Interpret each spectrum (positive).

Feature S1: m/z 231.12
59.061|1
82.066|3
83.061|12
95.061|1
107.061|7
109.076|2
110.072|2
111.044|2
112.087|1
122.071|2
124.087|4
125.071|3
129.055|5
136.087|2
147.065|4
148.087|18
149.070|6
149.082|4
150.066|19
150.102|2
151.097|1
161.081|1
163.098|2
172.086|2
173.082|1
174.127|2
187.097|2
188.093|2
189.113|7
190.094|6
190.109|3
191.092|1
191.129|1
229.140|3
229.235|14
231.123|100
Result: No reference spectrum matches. Formula: undetermined. Small ions: 161.081 C7H13O4+, 136.087 C7H10N3+, 125.071 C6H9N2O+, 124.087 C6H10N3+, 122.071 C6H8N3+, 110.072 C5H8N3+, 109.076 C6H9N2+, 107.061 C6H7N2+, 95.061 C5H7N2+. Retention time: 19.1 min.

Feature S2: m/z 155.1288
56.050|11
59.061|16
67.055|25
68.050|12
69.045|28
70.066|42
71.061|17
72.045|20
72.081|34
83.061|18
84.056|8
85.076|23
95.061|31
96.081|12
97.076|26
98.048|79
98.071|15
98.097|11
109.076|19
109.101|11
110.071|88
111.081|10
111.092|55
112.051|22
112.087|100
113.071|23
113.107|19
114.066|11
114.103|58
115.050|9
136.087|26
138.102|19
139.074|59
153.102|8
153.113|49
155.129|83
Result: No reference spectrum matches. Formula: undetermined. Small ions: 114.103 C5H12N3+, 113.107 C6H13N2+, 112.087 C5H10N3+, 111.092 C6H11N2+, 111.081 C7H11O+, 110.071 C5H8N3+, 109.101 C8H13+, 109.076 C6H9N2+, 98.097 C6H12N+, 98.071 C4H8N3+, 97.076 C5H9N2+, 96.081 C6H10N+, 95.061 C5H7N2+, 85.076 C4H9N2+, 84.056 C3H6N3+, 83.061 C4H7N2+, 72.081 C4H10N+, 71.061 C3H7N2+, 70.066 C4H8N+, 69.045 C3H5N2+, 68.050 C4H6N+, 59.061 C2H7N2+, 56.050 C3H6N+. Possible markers: 110.071 (histidine immonium), 70.066 (proline immonium). Retention time: 19.2 min.

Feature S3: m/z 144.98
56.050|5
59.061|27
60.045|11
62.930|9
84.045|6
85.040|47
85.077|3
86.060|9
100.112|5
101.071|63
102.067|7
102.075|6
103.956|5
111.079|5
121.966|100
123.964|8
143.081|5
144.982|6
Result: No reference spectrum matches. Formula: undetermined. Retention time: 19.2 min.

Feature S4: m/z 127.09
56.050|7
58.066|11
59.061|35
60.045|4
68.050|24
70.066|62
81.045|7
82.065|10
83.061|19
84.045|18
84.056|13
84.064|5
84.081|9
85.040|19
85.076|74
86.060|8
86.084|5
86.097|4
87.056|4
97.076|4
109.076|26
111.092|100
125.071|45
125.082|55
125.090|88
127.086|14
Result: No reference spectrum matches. Formula: undetermined. Retention time: 19.1 min.

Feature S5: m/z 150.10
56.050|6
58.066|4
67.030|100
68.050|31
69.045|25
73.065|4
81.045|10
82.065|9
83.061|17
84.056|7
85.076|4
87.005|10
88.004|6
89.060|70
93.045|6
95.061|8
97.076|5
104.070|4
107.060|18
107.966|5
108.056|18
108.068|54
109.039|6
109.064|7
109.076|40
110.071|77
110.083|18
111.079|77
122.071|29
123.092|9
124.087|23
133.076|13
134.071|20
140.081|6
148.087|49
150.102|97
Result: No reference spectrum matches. Formula: undetermined. Small ions: 97.076 C5H9N2+, 89.060 C4H9O2+, 84.056 C3H6N3+, 83.061 C4H7N2+, 82.065 C5H8N+, 69.045 C3H5N2+, 68.050 C4H6N+, 56.050 C3H6N+. Possible markers: 89.060 (polyethylene glycol unit). Retention time: 19.2 min.

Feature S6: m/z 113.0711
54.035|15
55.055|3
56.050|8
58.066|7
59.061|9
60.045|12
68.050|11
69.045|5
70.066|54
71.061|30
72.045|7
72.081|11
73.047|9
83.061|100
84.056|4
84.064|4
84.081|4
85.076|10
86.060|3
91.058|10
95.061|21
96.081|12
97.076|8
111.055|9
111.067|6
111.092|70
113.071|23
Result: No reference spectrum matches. Formula: undetermined. Small ions: 111.055 C5H7N2O+, 97.076 C5H9N2+, 95.061 C5H7N2+, 85.076 C4H9N2+, 83.061 C4H7N2+, 72.045 C3H6NO+, 71.061 C3H7N2+, 70.066 C4H8N+, 68.050 C4H6N+, 60.045 C2H6NO+, 59.061 C2H7N2+, 58.066 C3H8N+, 56.050 C3H6N+, 54.035 C3H4N+. Possible markers: 70.066 (proline immonium). Retention time: 19.2 min.

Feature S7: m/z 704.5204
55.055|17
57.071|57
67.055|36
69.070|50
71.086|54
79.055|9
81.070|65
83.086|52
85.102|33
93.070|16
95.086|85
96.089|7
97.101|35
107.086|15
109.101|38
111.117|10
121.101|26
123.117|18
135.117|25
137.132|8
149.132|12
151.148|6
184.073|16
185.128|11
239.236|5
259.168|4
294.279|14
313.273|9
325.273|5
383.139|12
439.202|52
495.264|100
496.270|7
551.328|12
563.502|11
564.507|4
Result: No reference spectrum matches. Formula: undetermined. Small ions: 151.148 C11H19+, 137.132 C10H17+, 135.117 C10H15+, 123.117 C9H15+, 121.101 C9H13+, 111.117 C8H15+, 109.101 C8H13+, 107.086 C8H11+, 97.101 C7H13+, 95.086 C7H11+, 93.070 C7H9+, 85.102 C6H13+, 83.086 C6H11+, 81.070 C6H9+, 79.055 C6H7+, 71.086 C5H11+, 69.070 C5H9+, 67.055 C5H7+, 57.071 C4H9+. Retention time: 19.1 min.

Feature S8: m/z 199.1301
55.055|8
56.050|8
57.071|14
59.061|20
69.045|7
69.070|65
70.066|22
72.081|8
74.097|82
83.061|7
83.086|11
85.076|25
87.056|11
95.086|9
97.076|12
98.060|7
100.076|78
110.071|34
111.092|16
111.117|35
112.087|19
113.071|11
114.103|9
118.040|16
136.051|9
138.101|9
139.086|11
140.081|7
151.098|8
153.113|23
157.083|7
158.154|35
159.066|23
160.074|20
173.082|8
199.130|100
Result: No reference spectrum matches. Formula: undetermined. Small ions: 114.103 C5H12N3+, 112.087 C5H10N3+, 110.071 C5H8N3+, 57.071 C4H9+. Possible markers: 110.071 (histidine immonium). Retention time: 19.1 min.

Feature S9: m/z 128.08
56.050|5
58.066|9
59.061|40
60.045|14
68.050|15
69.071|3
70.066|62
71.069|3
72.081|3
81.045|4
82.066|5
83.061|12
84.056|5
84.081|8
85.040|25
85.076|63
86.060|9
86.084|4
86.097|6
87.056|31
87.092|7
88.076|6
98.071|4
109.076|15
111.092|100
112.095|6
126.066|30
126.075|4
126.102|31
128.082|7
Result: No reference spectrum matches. Formula: undetermined. Small ions: 126.066 C5H8N3O+, 84.056 C3H6N3+, 60.045 C2H6NO+, 59.061 C2H7N2+, 58.066 C3H8N+. Retention time: 19.1 min.

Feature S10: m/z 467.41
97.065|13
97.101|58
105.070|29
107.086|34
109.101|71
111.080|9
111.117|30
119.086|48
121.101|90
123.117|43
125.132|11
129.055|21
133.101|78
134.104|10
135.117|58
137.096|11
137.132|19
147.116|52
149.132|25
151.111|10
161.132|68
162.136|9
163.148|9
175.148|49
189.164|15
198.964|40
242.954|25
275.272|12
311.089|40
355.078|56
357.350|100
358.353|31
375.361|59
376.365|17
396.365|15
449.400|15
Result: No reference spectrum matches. Formula: undetermined. Small ions: 163.148 C12H19+, 137.132 C10H17+, 133.101 C10H13+, 129.055 C6H9O3+, 125.132 C9H17+, 123.117 C9H15+, 121.101 C9H13+, 119.086 C9H11+, 111.117 C8H15+, 111.080 C7H11O+, 109.101 C8H13+, 107.086 C8H11+, 105.070 C8H9+, 97.101 C7H13+, 97.065 C6H9O+. Retention time: 19.1 min.

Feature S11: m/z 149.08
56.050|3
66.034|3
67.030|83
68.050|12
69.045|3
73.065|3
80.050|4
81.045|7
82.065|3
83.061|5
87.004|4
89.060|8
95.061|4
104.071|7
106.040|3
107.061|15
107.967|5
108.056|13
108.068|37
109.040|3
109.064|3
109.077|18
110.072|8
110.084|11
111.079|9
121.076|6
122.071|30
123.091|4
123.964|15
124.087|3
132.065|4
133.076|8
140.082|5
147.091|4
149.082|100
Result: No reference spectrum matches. Formula: undetermined. Small ions: 110.072 C5H8N3+, 104.071 C4H10NO2+, 95.061 C5H7N2+, 89.060 C4H9O2+, 83.061 C4H7N2+, 81.045 C4H5N2+, 68.050 C4H6N+, 67.030 C3H3N2+. Retention time: 19.2 min.

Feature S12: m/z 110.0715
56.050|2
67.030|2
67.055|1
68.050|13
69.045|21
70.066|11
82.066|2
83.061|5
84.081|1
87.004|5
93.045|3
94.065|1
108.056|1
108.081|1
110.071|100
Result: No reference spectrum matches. Formula: undetermined. Small ions: 108.056 C5H6N3+, 93.045 C5H5N2+, 83.061 C4H7N2+, 82.066 C5H8N+, 69.045 C3H5N2+, 68.050 C4H6N+, 67.030 C3H3N2+. Retention time: 19.2 min.

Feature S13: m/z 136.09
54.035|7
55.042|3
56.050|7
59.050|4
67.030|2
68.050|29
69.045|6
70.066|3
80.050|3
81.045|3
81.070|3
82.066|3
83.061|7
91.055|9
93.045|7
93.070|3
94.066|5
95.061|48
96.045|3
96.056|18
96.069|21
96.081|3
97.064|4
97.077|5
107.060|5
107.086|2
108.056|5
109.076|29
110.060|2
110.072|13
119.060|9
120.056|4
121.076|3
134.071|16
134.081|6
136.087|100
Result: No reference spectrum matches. Formula: undetermined. Small ions: 93.070 C7H9+, 91.055 C7H7+, 81.070 C6H9+. Possible markers: 91.055 (benzyl or tropylium). Retention time: 19.2 min.

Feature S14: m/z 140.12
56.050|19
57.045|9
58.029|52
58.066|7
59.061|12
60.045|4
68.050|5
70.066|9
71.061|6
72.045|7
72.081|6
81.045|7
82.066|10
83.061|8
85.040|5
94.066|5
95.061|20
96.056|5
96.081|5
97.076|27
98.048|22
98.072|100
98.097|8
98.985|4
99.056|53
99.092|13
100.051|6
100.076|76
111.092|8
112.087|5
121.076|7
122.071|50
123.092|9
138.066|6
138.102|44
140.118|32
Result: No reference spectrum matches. Formula: undetermined. Small ions: 123.092 C7H11N2+, 111.092 C6H11N2+, 99.092 C5H11N2+, 98.097 C6H12N+, 98.072 C4H8N3+, 97.076 C5H9N2+, 96.081 C6H10N+, 96.056 C4H6N3+, 95.061 C5H7N2+, 83.061 C4H7N2+, 82.066 C5H8N+, 81.045 C4H5N2+, 72.081 C4H10N+, 71.061 C3H7N2+, 70.066 C4H8N+, 68.050 C4H6N+, 59.061 C2H7N2+, 58.066 C3H8N+, 57.045 C2H5N2+. Retention time: 19.2 min.

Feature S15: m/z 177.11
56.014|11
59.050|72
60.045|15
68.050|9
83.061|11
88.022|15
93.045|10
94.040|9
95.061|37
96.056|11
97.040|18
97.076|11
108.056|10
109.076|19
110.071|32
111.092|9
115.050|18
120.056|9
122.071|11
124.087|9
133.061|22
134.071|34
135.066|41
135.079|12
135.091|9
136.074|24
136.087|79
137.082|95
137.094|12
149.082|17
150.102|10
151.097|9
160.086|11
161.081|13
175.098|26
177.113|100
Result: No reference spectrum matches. Formula: undetermined. Small ions: 124.087 C6H10N3+, 111.092 C6H11N2+, 110.071 C5H8N3+, 109.076 C6H9N2+, 97.076 C5H9N2+, 96.056 C4H6N3+, 95.061 C5H7N2+, 83.061 C4H7N2+, 68.050 C4H6N+. Possible markers: 110.071 (histidine immonium). Retention time: 19.1 min.

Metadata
Organism: Nostoc punctiforme
Mass spectrometer: Q Exactive
Preparation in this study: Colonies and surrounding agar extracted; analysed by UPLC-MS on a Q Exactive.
Strain: ATCC 29133 (PCC 73102)
Medium: BG11 agar (with nitrogen)
Genotype: wild type
Extract: colony and surrounding agar
Dataset: Nostoc punctiforme ATCC 29133
